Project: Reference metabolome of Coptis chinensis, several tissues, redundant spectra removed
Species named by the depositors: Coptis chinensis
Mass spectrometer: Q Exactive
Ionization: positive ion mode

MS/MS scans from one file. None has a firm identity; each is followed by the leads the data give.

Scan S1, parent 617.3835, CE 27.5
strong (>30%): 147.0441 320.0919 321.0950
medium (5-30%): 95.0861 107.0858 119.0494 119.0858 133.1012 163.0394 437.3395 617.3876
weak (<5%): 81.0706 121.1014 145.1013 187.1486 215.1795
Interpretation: Ion formula probably C39H53O6+. Class: Prenol lipids. Estimated probability 0.63.
Fragment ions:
81.0706 C6H9+
95.0861 C7H11+
107.0858 C8H11+
119.0494 C8H7O+
119.0858 C9H11+
121.1014 C9H13+
133.1012 C10H13+
145.1013 C11H13+
147.0441 C9H7O2+
163.0394 C9H7O3+
187.1486 C14H19+
215.1795 C16H23+
617.3876 C39H53O6+ (precursor)

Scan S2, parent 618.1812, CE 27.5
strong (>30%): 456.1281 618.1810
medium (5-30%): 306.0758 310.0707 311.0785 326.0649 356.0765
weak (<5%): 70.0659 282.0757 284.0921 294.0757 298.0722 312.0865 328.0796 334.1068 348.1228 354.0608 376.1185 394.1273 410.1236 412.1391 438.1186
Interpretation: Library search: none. Ranked ion formulas (unconfirmed): C29H32NO14+ 0.81. Under C29H32NO14+: fragments: 456.1281 C23H22NO9+, 438.1186 C23H20NO8+, 412.1391 C22H22NO7+, 410.1236 C22H20NO7+, 394.1273 C22H20NO6+, 376.1185 C22H18NO5+, 356.0765 C18H14NO7+, 354.0608 C18H12NO7+, 348.1228 C21H18NO4+, 334.1068 C20H16NO4+, 326.0649 C17H12NO6+, 312.0865 C17H14NO5+, 310.0707 C17H12NO5+, 306.0758 C18H12NO4+, 298.0722 C16H12NO5+, 294.0757 C17H12NO4+, 284.0921 C16H14NO4+, 282.0757 C16H12NO4+. Neutral losses: C6H10O5 to 456.1281, C6H12O6 to 438.1186.

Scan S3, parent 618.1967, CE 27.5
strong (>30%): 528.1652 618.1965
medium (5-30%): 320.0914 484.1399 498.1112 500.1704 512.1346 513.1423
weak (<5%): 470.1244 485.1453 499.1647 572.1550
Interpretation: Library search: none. Ranked ion formulas (unconfirmed): C33H32NO11+ 0.53. Under C33H32NO11+: fragment formulas: 572.1550 C31H26NO10+, 528.1652 C30H26NO8+, 512.1346 C29H22NO8+, 500.1704 C29H26NO7+, 484.1399 C28H22NO7+, 470.1244 C27H20NO7+, 320.0914 C19H14NO4+.
